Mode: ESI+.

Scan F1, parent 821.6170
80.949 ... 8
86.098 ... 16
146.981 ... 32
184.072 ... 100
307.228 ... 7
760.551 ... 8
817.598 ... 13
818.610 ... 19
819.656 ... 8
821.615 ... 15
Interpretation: Tentative composition C47H86N2O7P+. It comes off at 840 s.

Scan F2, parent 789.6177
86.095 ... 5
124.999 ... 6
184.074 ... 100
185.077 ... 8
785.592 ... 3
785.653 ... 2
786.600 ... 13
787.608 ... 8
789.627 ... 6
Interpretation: Tentatively the lipid PC 36:1 (C44H86NO8P, [M+H]+). The selected precursor is its M+1 isotope peak. Estimated probability 0.65. It comes off at 858 s.

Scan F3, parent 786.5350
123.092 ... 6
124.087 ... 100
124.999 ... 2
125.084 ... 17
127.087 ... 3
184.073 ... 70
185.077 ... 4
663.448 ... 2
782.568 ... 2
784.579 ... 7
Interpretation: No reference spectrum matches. No formula scored well. By mass alone: 124.087 C6H10N3+, 123.092 C7H11N2+. It comes off at 866 s.

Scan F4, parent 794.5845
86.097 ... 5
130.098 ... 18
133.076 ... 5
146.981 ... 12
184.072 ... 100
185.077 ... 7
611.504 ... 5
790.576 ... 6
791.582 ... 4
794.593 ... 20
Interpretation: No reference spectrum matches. No formula scored well. By mass alone: 133.076 C8H9N2+, 130.098 C5H12N3O+. It comes off at 869 s.

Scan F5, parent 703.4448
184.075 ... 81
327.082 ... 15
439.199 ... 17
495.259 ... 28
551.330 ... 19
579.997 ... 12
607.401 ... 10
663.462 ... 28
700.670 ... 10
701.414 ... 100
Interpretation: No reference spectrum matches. No formula scored well. It comes off at 869 s.

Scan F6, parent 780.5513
86.094 ... 3
124.088 ... 7
124.999 ... 6
146.982 ... 12 C2H5NaO4P+
184.074 ... 100
185.076 ... 4
597.493 ... 3
721.478 ... 5 C39H71NaO8P+
778.541 ... 3
780.553 ... 17 precursor
Interpretation: Tentative composition C42H80NNaO8P+. Estimated probability 0.62. It comes off at 871 s.

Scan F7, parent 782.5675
86.096 ... 8 C5H12N+
125.000 ... 4
146.981 ... 22
184.073 ... 100 C5H15NO4P+
185.076 ... 5
577.520 ... 7 C37H69O4+
599.494 ... 10
723.501 ... 4
780.551 ... 10
782.567 ... 60 precursor
Interpretation: Tentative composition C44H81NO8P+. Estimated probability 0.70. It comes off at 877 s.

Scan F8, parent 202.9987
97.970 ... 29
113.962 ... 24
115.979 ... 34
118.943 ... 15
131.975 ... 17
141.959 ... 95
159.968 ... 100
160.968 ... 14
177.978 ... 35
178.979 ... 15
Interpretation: Reads as inorganic or metal-containing ion. Estimated probability 0.65. It comes off at 898 s.

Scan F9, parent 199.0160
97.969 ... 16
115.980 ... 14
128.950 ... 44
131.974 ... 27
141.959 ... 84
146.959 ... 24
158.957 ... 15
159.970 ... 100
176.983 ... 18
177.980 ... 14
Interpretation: Reads as inorganic or metal-containing ion. Estimated probability 0.65. It comes off at 899 s.

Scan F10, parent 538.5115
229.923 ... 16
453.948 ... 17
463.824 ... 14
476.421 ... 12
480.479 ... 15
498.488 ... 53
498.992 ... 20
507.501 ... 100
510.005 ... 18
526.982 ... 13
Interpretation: Reads as inorganic or metal-containing ion. Estimated probability 0.65. It comes off at 900 s.

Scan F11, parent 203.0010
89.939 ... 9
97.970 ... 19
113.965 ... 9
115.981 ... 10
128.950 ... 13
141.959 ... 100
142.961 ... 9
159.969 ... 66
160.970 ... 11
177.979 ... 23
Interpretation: Reads as inorganic or metal-containing ion. Estimated probability 0.65. It comes off at 900 s.

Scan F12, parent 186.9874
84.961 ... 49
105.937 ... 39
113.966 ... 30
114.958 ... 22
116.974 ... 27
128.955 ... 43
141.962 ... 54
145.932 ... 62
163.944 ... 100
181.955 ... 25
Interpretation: Reads as inorganic or metal-containing ion. Estimated probability 0.65. It comes off at 901 s.

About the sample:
Acquired on: maXis 4G
Study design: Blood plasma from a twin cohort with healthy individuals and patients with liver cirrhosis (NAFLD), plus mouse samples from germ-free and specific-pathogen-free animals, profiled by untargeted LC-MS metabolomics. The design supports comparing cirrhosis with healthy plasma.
Run details: run type: blank
Study: Nobel twin study blood plasma
